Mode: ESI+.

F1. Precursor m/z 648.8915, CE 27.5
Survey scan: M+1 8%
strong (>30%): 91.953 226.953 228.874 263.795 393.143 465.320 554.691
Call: Reads as inorganic or metal-containing ion. (p = 0.65). RT = 1859 s

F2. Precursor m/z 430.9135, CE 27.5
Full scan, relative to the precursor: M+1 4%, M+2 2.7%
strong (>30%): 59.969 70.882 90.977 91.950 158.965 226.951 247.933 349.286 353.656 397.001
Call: Reads as inorganic or metal-containing ion. (p = 0.65). RT = 1859 s

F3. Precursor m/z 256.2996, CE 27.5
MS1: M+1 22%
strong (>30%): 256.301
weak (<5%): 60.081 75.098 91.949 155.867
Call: Ion formula C17H38N+; adduct and structure open. RT = 1870 s

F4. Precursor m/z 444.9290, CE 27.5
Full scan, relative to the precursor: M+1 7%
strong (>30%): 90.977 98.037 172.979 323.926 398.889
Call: Reads as inorganic or metal-containing ion. (p = 0.65). RT = 1897 s

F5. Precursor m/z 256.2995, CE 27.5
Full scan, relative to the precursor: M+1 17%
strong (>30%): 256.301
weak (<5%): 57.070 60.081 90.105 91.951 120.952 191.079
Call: Tentative composition C17H38N+. This scan alone may not settle the call. RT = 1898 s

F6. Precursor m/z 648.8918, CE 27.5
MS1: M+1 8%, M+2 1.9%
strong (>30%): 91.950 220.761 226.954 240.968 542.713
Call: Reads as inorganic or metal-containing ion. (p = 0.65). RT = 1915 s

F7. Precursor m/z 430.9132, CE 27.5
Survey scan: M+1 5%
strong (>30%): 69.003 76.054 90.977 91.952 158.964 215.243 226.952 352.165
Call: Reads as inorganic or metal-containing ion. (p = 0.80). RT = 1926 s

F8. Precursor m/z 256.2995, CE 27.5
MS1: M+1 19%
strong (>30%): 256.301 [precursor]
weak (<5%): 58.063 58.066 [C3H8N+ (loss of C14H30)] 60.081 [C3H10N+ (loss of C14H28)] 62.007
Call: [M]+ of C17H38N; a weak lead is Trimethyltetradecylammonium, CCCCCCCCCCCCCC[N+](C)(C)C or something close to it. (p = 0.52). RT = 1935 s.
Possible structures for C17H38N [M]+ (probability): Trimethyltetradecylammonium, CCCCCCCCCCCCCC[N+](C)(C)C, p=48%; other, p=52%

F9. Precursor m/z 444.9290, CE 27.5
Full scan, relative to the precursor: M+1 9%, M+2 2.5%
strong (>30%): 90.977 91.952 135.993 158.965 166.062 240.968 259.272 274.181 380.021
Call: Reads as inorganic or metal-containing ion. This scan alone may not settle the call. (p = 0.78). RT = 1945 s

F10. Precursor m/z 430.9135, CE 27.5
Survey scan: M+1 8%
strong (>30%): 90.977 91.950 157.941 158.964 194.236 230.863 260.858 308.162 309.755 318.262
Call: Reads as inorganic or metal-containing ion. (p = 0.65). RT = 1957 s

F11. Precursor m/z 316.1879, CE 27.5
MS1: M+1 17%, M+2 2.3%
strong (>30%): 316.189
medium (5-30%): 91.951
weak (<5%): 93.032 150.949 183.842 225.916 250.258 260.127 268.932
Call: Tentative composition C17H27NNaO3+. This scan alone may not settle the call. RT = 1995 s

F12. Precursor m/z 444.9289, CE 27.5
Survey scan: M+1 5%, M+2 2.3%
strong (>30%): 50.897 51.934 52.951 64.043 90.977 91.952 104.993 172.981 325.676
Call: Reads as inorganic or metal-containing ion. (p = 0.65). RT = 2005 s

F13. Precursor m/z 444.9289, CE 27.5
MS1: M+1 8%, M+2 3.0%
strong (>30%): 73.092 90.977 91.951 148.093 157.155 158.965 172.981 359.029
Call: Reads as inorganic or metal-containing ion. (p = 0.80). RT = 2027 s

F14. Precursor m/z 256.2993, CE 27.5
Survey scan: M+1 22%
strong (>30%): 256.301 [precursor]
weak (<5%): 58.066 [C3H8N+ (loss of C14H30)] 60.081 [C3H10N+ (loss of C14H28)] 91.950 199.039
Call: [M]+ of C17H38N; probably Trimethyltetradecylammonium, CCCCCCCCCCCCCC[N+](C)(C)C or a near isomer. (p = 0.80). RT = 2027 s.
Possible structures for C17H38N [M]+ (probability): Trimethyltetradecylammonium, CCCCCCCCCCCCCC[N+](C)(C)C, p=46%; other, p=54%

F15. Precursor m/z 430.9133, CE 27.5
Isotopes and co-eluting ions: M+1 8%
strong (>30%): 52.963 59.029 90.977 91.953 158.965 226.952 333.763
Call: Reads as inorganic or metal-containing ion. (p = 0.80). RT = 2035 s

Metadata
Acquired on: Thermo Q Exactive Orbitrap
Study design: Mice on different diets (control, high-fat diet, linoleic acid-enriched diet) were treated with dimethyl fumarate or vehicle in an EAE model of multiple sclerosis. Plasma lipidomics tests how diet changes the response to dimethyl fumarate.
Sample metadata: run type: blank
Project: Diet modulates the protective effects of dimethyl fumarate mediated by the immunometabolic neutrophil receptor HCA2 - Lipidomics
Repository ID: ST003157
